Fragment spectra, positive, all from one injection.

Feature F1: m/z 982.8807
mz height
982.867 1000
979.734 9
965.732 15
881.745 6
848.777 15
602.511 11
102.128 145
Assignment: Ion formula probably C63H116NO6+. This scan alone may not settle the call. Estimated probability 0.80. Eluted at 10.3 min.
Peak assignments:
602.511 = C38H68NO4+
982.867 = C63H116NO6+ precursor

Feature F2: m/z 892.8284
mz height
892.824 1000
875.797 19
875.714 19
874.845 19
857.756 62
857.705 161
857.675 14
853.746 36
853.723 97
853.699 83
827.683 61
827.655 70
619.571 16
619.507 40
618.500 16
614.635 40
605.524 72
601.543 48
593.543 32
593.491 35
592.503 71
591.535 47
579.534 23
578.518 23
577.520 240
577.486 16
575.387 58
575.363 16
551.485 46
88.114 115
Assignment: C56H110NO6+; most likely C56H106O6 as [M+NH4]+. No structure assigned. Eluted at 10.4 min.

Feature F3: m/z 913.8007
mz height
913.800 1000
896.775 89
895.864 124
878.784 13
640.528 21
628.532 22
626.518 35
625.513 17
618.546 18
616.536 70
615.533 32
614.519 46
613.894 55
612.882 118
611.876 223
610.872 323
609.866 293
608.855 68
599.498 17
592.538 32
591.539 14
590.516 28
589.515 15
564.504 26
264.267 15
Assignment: Ion formula probably C58H106NO6+. What was isolated is the M+1 isotope of that ion. Eluted at 10.4 min.

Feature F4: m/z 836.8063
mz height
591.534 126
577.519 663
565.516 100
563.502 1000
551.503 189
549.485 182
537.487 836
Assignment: Ion formula probably C53H106NO5+. Eluted at 10.4 min.

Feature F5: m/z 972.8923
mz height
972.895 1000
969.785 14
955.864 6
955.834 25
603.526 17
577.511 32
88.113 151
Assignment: Ion formula probably C62H118NO6+. This scan alone may not settle the call. Estimated probability 0.73. Eluted at 10.6 min.
Peak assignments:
955.864 = C62H115O6+ (loss of NH3)
972.895 = C62H118NO6+ precursor

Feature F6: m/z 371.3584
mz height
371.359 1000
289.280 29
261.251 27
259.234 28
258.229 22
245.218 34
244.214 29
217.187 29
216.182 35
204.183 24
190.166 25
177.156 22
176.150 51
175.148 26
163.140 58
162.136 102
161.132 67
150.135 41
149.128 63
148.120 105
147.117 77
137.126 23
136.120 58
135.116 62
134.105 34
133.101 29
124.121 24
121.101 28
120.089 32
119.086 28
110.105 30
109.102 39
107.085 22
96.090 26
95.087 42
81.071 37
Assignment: Low-mass fragments fit 161.132 C12H17+, 149.128 C6H17N2O2+, 147.117 C11H15+, 135.116 C10H15+, 133.101 C10H13+, 121.101 C9H13+, 119.086 C9H11+, 109.102 C8H13+, 107.085 C8H11+. No confident formula. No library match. Eluted at 10.7 min.

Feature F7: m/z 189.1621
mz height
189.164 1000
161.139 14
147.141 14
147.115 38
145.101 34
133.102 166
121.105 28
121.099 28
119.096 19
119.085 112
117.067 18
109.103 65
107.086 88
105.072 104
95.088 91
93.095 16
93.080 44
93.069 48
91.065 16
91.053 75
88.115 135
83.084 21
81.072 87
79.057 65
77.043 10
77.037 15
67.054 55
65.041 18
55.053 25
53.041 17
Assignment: Ion formula probably C14H21+. Eluted at 10.7 min.

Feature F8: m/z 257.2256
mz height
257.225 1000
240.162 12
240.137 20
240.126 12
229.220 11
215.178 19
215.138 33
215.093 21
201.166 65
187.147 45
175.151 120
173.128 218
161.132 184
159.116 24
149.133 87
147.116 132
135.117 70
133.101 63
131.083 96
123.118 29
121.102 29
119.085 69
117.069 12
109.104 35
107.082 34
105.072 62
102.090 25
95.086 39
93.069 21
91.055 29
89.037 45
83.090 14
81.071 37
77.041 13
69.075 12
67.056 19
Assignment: Ion formula C19H29+; adduct and structure open. Eluted at 10.7 min.

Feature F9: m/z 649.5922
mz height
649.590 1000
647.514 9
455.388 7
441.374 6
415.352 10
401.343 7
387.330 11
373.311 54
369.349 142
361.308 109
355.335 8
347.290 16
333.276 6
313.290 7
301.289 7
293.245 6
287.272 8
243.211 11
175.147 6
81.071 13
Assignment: A weak lead: CE 18:2, C45H76O2, [M+H]+. Estimated probability 0.56. Eluted at 10.7 min.
Peak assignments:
81.071 = C6H9+
175.147 = C13H19+
243.211 = C18H27+
287.272 = C21H35+
293.245 = C19H33O2+
301.289 = C22H37+
313.290 = C23H37+
333.276 = C22H37O2+
355.335 = C26H43+
361.308 = C24H41O2+
369.349 = C27H45+
373.311 = C25H41O2+
401.343 = C27H45O2+
441.374 = C30H49O2+
455.388 = C31H51O2+
649.590 = C45H77O2+ precursor

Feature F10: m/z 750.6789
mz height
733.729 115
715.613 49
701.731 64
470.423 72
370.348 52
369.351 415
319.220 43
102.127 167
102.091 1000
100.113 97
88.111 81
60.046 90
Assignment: Low-mass fragments fit 102.127 C6H16N+, 88.111 C5H14N+. No confident formula. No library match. Eluted at 10.7 min.

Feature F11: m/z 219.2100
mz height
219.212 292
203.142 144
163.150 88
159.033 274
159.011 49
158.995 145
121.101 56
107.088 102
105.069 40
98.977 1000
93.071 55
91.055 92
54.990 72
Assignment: Ion formula probably C16H27+. This spectrum alone may not be enough to confirm it. Some main peaks are unassigned, so the spectrum may be mixed. Eluted at 11.0 min.

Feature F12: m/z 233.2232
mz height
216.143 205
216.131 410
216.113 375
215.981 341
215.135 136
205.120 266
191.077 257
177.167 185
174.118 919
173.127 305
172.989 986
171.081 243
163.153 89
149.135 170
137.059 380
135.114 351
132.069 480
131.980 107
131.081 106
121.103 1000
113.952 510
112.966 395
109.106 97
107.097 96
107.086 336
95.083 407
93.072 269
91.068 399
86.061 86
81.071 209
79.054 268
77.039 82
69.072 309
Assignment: No confident formula. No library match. Eluted at 11.0 min.

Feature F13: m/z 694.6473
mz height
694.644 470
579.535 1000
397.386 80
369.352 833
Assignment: Ion formula probably C47H84NO2+. Estimated probability 0.78. Eluted at 11.1 min.
Peak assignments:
369.352 = C27H45+
579.535 = C40H69NO+•
694.644 = C47H84NO2+ precursor

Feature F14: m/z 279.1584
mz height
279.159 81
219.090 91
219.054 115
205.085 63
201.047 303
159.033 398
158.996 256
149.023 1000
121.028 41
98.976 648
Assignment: Reads as calcium adduct ion (CaC10H27N2O4+). Estimated probability 0.73. Eluted at 11.1 min.

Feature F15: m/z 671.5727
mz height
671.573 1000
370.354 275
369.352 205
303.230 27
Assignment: A weak lead: CE 18:2, C45H76O2, [M+Na]+. Estimated probability 0.54. Eluted at 11.3 min.
Peak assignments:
369.352 = C27H45+
671.573 = C45H76NaO2+ precursor

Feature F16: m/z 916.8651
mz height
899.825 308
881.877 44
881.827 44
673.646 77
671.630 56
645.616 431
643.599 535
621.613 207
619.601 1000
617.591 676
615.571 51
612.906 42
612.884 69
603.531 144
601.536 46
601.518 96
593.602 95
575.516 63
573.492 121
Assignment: Ion formula probably C59H114NO5+. Eluted at 11.3 min.
Peak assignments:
603.531 = C39H71O4+
615.571 = C41H75O3+
619.601 = C41H79O3+
621.613 = C41H81O3+
643.599 = C43H79O3+
645.616 = C43H81O3+
671.630 = C45H83O3+
673.646 = C45H85O3+
881.827 = C59H109O4+ (loss of H2O + NH3)

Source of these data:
Source given for the study: Homo sapiens
Title: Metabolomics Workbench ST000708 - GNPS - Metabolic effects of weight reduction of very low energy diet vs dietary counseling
